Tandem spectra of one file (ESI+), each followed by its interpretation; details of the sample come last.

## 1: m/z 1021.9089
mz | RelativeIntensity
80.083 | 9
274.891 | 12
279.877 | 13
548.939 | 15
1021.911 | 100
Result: Best ion formula, uncertain: C65H122NaO6+. This ion alone may not settle the call.

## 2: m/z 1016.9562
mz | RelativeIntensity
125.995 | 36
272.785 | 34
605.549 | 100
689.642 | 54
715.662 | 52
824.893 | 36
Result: Best ion formula, uncertain: C65H126NO6+. Class: Glycerolipids.
Peaks:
- 824.893 C58H114N+
- 689.642 C45H85O4+
- 605.549 C39H73O4+

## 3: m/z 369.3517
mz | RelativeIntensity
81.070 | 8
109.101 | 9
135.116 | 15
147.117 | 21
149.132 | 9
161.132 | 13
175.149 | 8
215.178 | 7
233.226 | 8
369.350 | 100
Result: Tentatively 5-beta-cholestan-3-beta,6-beta-diol, CC(C)CCCC(C)C1CCC2C3CC(O)C4CC(O)CCC4(C)C3CCC12C or a related isomer (C27H48O2, [M+H-2H2O]+). Class: Steroids and steroid derivatives.
Possible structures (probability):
- 14% Cholestan-3-One, CC(C)CCCC(C)C1CCC2C3CCC4CC(=O)CCC4(C)C3CCC12C as [M+H-H2O]+
- 5% 5-beta-cholestan-3-beta,6-beta-diol, CC(C)CCCC(C)C1CCC2C3CC(O)C4CC(O)CCC4(C)C3CCC12C as [M+H-2H2O]+
- 5% CC(C)CCCC(C)C1CCC2C3CCC4CC(O)CC(O)C4(C)C3CCC12C as [M+H-2H2O]+
- 3% 5alpha-Hydroxycholesterol, CC(C)CCCC(C)C1CCC2C3CCC4(O)CC(O)CCC4(C)C3CCC12C as [M+H-2H2O]+
- 3% 5beta-cholestane-3alpha,7alpha-diol, CC(C)CCCC(C)C1CCC2C3C(O)CC4CC(O)CCC4(C)C3CCC12C as [M+H-2H2O]+
- 70% not listed
Peaks:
- 369.350 precursor
- 233.226 C17H29+
- 215.178 C16H23+
- 161.132 C12H17+
- 149.132 C11H17+
- 147.117 C11H15+
- 135.116 C10H15+
- 109.101 C8H13+
- 81.070 C6H9+

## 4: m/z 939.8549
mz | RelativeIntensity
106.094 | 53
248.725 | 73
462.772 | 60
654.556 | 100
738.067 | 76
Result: Best ion formula, uncertain: C61H112NO5+. The selected precursor is its M+1 isotope peak.

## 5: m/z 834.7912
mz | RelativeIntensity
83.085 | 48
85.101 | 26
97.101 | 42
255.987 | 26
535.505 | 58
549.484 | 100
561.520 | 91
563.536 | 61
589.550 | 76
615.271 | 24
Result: Best ion formula, uncertain: C53H104NO5+.
Peaks:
- 563.536 C37H71O3+
- 561.520 C37H69O3+
- 549.484 C35H65O4+
- 535.505 C35H67O3+
- 97.101 C7H13+
- 85.101 C6H13+
- 83.085 C6H11+

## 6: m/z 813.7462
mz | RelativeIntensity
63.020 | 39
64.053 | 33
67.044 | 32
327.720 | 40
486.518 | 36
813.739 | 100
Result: The ion is C55H98NaO2+. This ion alone may not settle the call.

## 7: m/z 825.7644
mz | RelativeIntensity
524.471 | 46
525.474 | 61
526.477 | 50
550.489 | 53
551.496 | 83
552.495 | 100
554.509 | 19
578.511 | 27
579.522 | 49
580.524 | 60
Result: No annotation.

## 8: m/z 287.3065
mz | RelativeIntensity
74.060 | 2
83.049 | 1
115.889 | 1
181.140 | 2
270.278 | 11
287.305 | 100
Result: Best ion formula, uncertain: C17H39N2O+. A better scan would help confirm this.
Peaks:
- 287.305 precursor
- 270.278 C17H36NO+
- 83.049 C5H7O+
- 74.060 C3H8NO+

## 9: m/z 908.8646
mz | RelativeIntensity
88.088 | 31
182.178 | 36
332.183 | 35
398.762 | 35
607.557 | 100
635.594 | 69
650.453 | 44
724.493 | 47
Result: Best ion formula, uncertain: C57H114NO6+.

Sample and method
Species: Homo sapiens
Mass spectrometer: Thermo Q Exactive Orbitrap
Genotype: THEM6 overexpression
Material: prostate cancer cells
Strain: CWR22res
Extract: butanol-methanol 1:1
This injection: chromatography: Reversed phase; Acquity CSH C18 (100 x 2.1mm, 1.7um); condition: CWR22res_T6_OE
Project: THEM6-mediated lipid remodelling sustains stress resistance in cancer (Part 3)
